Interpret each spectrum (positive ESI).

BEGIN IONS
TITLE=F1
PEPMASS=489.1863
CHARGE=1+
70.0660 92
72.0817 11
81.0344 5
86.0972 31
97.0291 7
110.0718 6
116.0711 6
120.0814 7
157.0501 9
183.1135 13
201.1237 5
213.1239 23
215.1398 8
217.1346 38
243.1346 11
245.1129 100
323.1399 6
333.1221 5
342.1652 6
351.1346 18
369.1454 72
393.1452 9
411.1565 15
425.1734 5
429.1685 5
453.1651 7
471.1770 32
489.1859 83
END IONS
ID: Losses from the precursor: H2O to 471.1770. Small ions: 120.0814 C8H10N+, 116.0711 C5H10NO2+, 110.0718 C5H8N3+, 97.0291 C5H5O2+, 86.0972 C5H12N+, 72.0817 C4H10N+, 70.0660 C4H8N+. No formula scored well. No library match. RT = 424 s

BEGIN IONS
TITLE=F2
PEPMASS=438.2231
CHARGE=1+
70.0652 9 C4H8N+
72.0808 8 C4H10N+
83.0500 4 C5H7O+
84.0451 3 C4H6NO+
86.0972 23 C5H12N+
96.0451 40 C5H6NO+
102.0556 2 C4H8NO2+
110.0720 11 C5H8N3+
116.0712 3 C5H10NO2+
130.0504 17 C5H8NO3+
130.0869 10 C6H12NO2+
148.0609 7 C5H10NO4+
156.0774 3 C6H10N3O2+
166.0617 14 C7H8N3O2+
168.1389 44 C10H18NO+
185.1655 2 C10H21N2O+
195.1133 4 C10H15N2O2+
196.1337 9 C11H18NO2+
223.1086 2 C11H15N2O3+
229.1556 3 C11H21N2O3+
241.1193 3 C11H17N2O4+ loss of C10H15NO3
261.1354 3 C12H21O6+ loss of C9H11N3O
263.1761 49 C15H23N2O2+ loss of C6H9NO5
291.1717 4 C16H23N2O3+ loss of C5H9NO4
293.1883 4 C16H25N2O3+ loss of C5H7NO4
309.1819 16 C16H25N2O4+ loss of C5H7NO3
420.1743 3
438.2274 100 C21H32N3O7+ (precursor)
END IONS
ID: Best ion formula, uncertain: C21H32N3O7+. RT = 424 s

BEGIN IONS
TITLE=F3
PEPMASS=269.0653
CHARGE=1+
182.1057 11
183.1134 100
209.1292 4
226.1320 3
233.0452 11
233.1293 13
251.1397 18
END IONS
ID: Best ion formula, uncertain: C12H13O7+. This ion alone may not settle the call. RT = 425 s

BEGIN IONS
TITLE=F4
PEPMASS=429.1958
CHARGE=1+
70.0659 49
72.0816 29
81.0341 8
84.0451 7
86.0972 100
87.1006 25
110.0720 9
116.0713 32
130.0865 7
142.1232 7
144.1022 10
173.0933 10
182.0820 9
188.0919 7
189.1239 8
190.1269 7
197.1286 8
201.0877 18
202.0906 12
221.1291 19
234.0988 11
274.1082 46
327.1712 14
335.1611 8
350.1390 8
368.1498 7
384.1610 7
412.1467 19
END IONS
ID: Small ions: 173.0933 C7H13N2O3+, 144.1022 C7H14NO2+, 142.1232 C8H16NO+, 130.0865 C6H12NO2+, 116.0713 C5H10NO2+, 110.0720 C5H8N3+, 86.0972 C5H12N+, 84.0451 C4H6NO+, 81.0341 C5H5O+, 72.0816 C4H10N+, 70.0659 C4H8N+. No formula scored well. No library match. RT = 425 s

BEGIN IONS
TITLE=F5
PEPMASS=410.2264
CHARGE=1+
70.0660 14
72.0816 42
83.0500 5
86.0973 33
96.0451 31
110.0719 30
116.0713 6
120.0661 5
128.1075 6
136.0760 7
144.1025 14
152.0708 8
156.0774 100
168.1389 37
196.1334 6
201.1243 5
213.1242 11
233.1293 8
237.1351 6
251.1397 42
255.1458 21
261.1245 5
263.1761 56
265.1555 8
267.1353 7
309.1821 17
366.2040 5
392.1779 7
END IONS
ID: Small ions: 168.1389 C10H18NO+, 156.0774 C6H10N3O2+, 144.1025 C7H14NO2+, 136.0760 C8H10NO+, 128.1075 C7H14NO+, 116.0713 C5H10NO2+, 110.0719 C5H8N3+, 96.0451 C5H6NO+, 86.0973 C5H12N+, 83.0500 C5H7O+, 72.0816 C4H10N+, 70.0660 C4H8N+. No formula scored well. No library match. RT = 424 s

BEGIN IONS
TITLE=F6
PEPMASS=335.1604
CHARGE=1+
70.0660 21 C4H8N+
72.0817 6 C4H10N+
84.0453 6 C4H6NO+
84.0816 6 C5H10N+
86.0973 16 C5H12N+
110.0719 18
116.0712 7 C5H10NO2+
126.1283 28 C8H16N+
140.0348 7 C6H6NO3+ loss of C11H17NO2
142.0863 5 C7H12NO2+ loss of C10H11NO3
152.1075 53 C9H14NO+ loss of C8H9NO4
156.0773 24
158.1181 34 C8H16NO2+ loss of C9H7NO3
176.0689 8
178.0863 7 C10H12NO2+ loss of C7H11NO3
180.1030 8 C10H14NO2+ loss of C7H9NO3
192.1025 16 C11H14NO2+ loss of C6H9NO3
204.0657 23 C11H10NO3+ loss of C6H13NO2
226.1238 7 C15H16NO+ loss of C2H7NO4
236.0562 9 C11H10NO5+ loss of C6H13N
247.1083 5 C13H15N2O3+ loss of C4H8O2
274.1087 7 C15H16NO4+ loss of C2H7NO
289.1190 6 C15H17N2O4+ loss of C2H6O
289.1558 14 C16H21N2O3+ loss of CH2O2
317.1146 5
317.1531 8
318.1366 7
335.1615 100 C17H23N2O5+ (precursor)
END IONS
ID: Ion C17H23N2O5+, likely [M+H]+ of C17H22N2O5; structure open. RT = 424 s

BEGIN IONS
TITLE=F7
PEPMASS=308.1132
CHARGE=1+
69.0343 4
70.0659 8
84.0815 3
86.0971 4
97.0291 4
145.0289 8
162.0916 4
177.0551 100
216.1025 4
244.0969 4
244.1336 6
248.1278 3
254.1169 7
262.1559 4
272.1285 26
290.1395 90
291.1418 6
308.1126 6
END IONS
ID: Best ion formula, uncertain: C15H18NO6+. A better scan would help confirm this. RT = 423 s

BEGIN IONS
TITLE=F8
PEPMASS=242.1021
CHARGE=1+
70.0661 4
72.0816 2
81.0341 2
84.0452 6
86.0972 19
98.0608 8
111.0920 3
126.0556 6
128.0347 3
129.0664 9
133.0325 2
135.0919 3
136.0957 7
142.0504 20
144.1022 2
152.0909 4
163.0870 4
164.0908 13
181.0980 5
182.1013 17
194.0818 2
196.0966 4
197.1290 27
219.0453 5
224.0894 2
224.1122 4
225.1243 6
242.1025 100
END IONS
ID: Losses from the precursor: CH2O2 to 196.0966. Small ions: 144.1022 C7H14NO2+, 142.0504 C6H8NO3+, 135.0919 C8H11N2+, 128.0347 C5H6NO3+, 126.0556 C6H8NO2+, 111.0920 C6H11N2+, 98.0608 C5H8NO+, 86.0972 C5H12N+, 84.0452 C4H6NO+, 81.0341 C5H5O+, 72.0816 C4H10N+. No formula scored well. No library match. RT = 423 s

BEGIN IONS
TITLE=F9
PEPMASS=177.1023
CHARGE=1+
81.0343 5 C5H5O+ loss of C5H8N2
117.0340 3 C8H5O+ loss of C2H8N2
132.0813 1
135.0922 2 C8H11N2+ loss of C2H2O
145.0289 28
147.0921 11 C9H11N2+ loss of CH2O
148.1001 2
149.0603 3
149.1078 25 C9H13N2+ loss of CO
159.0922 11 C10H11N2+ loss of H2O
177.1027 100 C10H13N2O+ (precursor)
END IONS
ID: Ion C10H13N2O+, likely [M+H]+ of C10H12N2O; structure open. RT = 423 s

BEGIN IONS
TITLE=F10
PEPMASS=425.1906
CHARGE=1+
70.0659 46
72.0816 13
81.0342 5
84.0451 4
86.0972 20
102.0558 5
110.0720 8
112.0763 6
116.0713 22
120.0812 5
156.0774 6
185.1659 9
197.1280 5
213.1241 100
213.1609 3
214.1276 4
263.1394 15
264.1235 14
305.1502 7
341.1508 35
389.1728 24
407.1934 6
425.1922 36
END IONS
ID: Losses from the precursor: C6H10O5 to 263.1394. Small ions: 156.0774 C6H10N3O2+, 120.0812 C8H10N+, 116.0713 C5H10NO2+, 112.0763 C6H10NO+, 110.0720 C5H8N3+, 86.0972 C5H12N+, 72.0816 C4H10N+, 70.0659 C4H8N+. Ranked ion formulas (unconfirmed): C20H29N2O8+ (score 0.08, explains 87%). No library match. RT = 424 s

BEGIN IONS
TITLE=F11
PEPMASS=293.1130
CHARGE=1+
70.0659 7 C4H8N+
74.0609 4 C3H8NO+
81.0343 11 C5H5O+
84.0451 5 C4H6NO+
86.0972 9 C5H12N+
96.0451 6 C5H6NO+ loss of C9H11NO4
120.0814 11 C8H10N+ loss of C6H7NO5
130.0504 6 C5H8NO3+ loss of C9H9NO2
132.0812 16 C9H10N+ loss of C5H7NO5
147.0921 47 C9H11N2+ loss of C5H6O5
150.0919 6 C9H12NO+ loss of C5H5NO4
152.0710 14 C8H10NO2+ loss of C6H7NO3
162.0918 8 C10H12NO+ loss of C4H5NO4
165.1028 35 C9H13N2O+ loss of C5H4O4
166.0864 3
177.1032 4
191.1184 9 C11H15N2O+ loss of C3H2O4
219.1138 24 C12H15N2O2+ loss of C2H2O3
230.1301 3
247.1086 48 C13H15N2O3+ loss of CH2O2
247.1431 3
248.1394 6
264.1350 8
265.1553 4
275.1034 5 C14H15N2O4+ loss of H2O
275.1406 5
276.1353 100
293.1169 13 C14H17N2O5+ (precursor)
END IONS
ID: Best ion formula, uncertain: C14H17N2O5+. RT = 424 s

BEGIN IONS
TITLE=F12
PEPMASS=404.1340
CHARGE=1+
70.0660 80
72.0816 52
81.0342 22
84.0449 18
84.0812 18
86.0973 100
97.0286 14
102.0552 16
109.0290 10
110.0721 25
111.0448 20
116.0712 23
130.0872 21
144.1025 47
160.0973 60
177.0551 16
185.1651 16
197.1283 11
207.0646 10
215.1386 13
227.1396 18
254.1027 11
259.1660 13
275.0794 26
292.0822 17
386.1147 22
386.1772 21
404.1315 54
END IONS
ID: Small ions: 160.0973 C7H14NO3+, 144.1025 C7H14NO2+, 130.0872 C6H12NO2+, 116.0712 C5H10NO2+, 111.0448 C6H7O2+, 110.0721 C5H8N3+, 109.0290 C6H5O2+, 102.0552 C4H8NO2+, 97.0286 C5H5O2+, 86.0973 C5H12N+, 84.0812 C5H10N+, 84.0449 C4H6NO+, 81.0342 C5H5O+, 72.0816 C4H10N+, 70.0660 C4H8N+. No formula scored well. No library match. RT = 424 s

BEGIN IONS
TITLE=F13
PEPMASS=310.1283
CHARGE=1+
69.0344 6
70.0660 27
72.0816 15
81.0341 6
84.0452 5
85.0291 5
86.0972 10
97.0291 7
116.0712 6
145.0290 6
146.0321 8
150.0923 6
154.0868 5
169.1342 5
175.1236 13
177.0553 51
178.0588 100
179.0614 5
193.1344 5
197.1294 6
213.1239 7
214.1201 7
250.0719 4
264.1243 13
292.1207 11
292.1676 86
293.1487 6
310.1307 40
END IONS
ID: Ion C15H20NO6+, likely [M+H]+ of C15H19NO6; structure open. RT = 424 s

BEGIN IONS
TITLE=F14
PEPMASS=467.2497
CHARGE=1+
70.0660 34 C4H8N+
72.0817 15 C4H10N+
84.0452 8 C4H6NO+
85.0291 5 C4H5O2+
86.0973 28 C5H12N+
102.0557 8 C4H8NO2+
110.0719 13 C5H8N3+
116.0711 7 C5H10NO2+
120.0814 8 C8H10N+
130.0868 32 C6H12NO2+
136.0398 55 C7H6NO2+
136.0761 5 C8H10NO+
156.0770 9 C6H10N3O2+
166.0867 10 C9H12NO2+
177.1026 7 C10H13N2O+
207.1136 100 C11H15N2O2+
215.1407 5 C10H19N2O3+
217.0827 13 C8H13N2O5+
223.1090 10 C11H15N2O3+
235.1083 31 C12H15N2O3+
245.0777 10 C9H13N2O6+
305.1505 6 C16H21N2O4+ loss of C6H14N2O3
320.1971 12
348.1933 14 C18H26N3O4+ loss of C4H9NO3
366.2031 21 C18H28N3O5+ loss of C4H7NO2
372.2132 6
405.2530 18 C21H33N4O4+ loss of CH2O3
449.1653 6
END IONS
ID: Best ion formula, uncertain: C22H35N4O7+. This ion alone may not settle the call. RT = 423 s

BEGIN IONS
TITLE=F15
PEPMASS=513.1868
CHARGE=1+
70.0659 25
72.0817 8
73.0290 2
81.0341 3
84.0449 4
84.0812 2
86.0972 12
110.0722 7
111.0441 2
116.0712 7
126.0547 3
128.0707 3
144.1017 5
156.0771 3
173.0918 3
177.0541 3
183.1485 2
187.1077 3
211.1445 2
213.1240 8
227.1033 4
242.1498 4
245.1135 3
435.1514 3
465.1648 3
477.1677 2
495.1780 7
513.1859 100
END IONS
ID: Losses from the precursor: H2O to 495.1780. Small ions: 156.0771 C6H10N3O2+, 116.0712 C5H10NO2+, 111.0441 C6H7O2+, 110.0722 C5H8N3+, 86.0972 C5H12N+, 84.0812 C5H10N+, 84.0449 C4H6NO+, 81.0341 C5H5O+, 73.0290 C3H5O2+, 72.0817 C4H10N+, 70.0659 C4H8N+. No formula scored well. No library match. RT = 424 s

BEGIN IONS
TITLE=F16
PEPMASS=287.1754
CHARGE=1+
70.0660 8 C4H8N+
72.0816 3
81.0343 4 C5H5O+
86.0972 10 C5H12N+
105.0706 88 C8H9+ loss of C9H14N2O2
111.0445 3
116.0712 12 C5H10NO2+ loss of C12H13N
130.0870 3
144.1025 6 C7H14NO2+ loss of C10H9N
165.1028 5 C9H13N2O+ loss of C8H10O
178.0871 5 C10H12NO2+ loss of C7H11N
199.1083 12
213.1237 3
227.1041 6
227.1552 3
269.0958 4
270.1149 4
287.1776 100 C17H23N2O2+ (precursor)
END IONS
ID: Best ion formula, uncertain: C17H23N2O2+. RT = 423 s

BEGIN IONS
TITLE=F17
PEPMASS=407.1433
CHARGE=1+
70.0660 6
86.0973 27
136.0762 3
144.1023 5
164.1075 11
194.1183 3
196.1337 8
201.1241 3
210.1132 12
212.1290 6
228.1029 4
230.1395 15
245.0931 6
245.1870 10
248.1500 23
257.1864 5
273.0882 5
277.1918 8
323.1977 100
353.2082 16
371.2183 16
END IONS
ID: Small ions: 164.1075 C10H14NO+, 144.1023 C7H14NO2+, 86.0973 C5H12N+, 70.0660 C4H8N+. No formula scored well. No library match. RT = 424 s

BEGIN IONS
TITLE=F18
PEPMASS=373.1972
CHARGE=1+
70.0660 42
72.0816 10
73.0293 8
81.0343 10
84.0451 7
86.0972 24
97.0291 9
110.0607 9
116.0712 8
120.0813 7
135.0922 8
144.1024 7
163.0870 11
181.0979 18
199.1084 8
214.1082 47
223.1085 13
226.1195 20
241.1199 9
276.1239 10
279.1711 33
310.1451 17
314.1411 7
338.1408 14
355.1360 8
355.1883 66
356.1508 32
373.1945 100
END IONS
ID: Losses from the precursor: H2O to 355.1883. Ranked ion formulas (unconfirmed): C17H29N2O7+ (score 0.79, explains 79%). Top candidate: [M+H]+ of C17H28N2O7. Assuming C17H29N2O7+: assigned ions: 355.1883 C17H27N2O6+, 279.1711 C15H23N2O3+, 276.1239 C15H18NO4+, 241.1199 C11H17N2O4+, 223.1085 C11H15N2O3+, 214.1082 C10H16NO4+, 199.1084 C9H15N2O3+, 181.0979 C9H13N2O2+, 163.0870 C9H11N2O+, 144.1024 C7H14NO2+, 135.0922 C8H11N2+, 120.0813 C8H10N+, 116.0712 C5H10NO2+, 110.0607 C6H8NO+, 97.0291 C5H5O2+, 86.0972 C5H12N+, 84.0451 C4H6NO+, 81.0343 C5H5O+, 73.0293 C3H5O2+, 72.0816 C4H10N+, 70.0660 C4H8N+. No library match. RT = 423 s

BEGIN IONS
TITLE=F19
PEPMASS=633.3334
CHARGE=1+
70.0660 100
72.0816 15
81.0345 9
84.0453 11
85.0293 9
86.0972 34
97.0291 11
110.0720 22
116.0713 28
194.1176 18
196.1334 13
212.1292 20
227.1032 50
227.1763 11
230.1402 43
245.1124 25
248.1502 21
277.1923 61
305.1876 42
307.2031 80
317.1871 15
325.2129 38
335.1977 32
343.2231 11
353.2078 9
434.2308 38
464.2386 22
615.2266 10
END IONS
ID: Small ions: 116.0713 C5H10NO2+, 110.0720 C5H8N3+, 97.0291 C5H5O2+, 86.0972 C5H12N+, 85.0293 C4H5O2+, 84.0453 C4H6NO+, 72.0816 C4H10N+, 70.0660 C4H8N+. No formula scored well. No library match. RT = 423 s

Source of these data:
Source given for the study: cereal vinegar sediment (food)
Acquired on: Q Exactive HF-X
Preparation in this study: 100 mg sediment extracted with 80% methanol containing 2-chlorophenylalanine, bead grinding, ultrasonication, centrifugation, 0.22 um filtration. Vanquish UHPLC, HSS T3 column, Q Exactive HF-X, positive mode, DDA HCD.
Method: positive mode, HSS T3, Q Exactive HF-X
Extract: 80% methanol
Material: cereal vinegar sediment
Title: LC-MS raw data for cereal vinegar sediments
Tags: cereal vinegar sediment, LC-MS
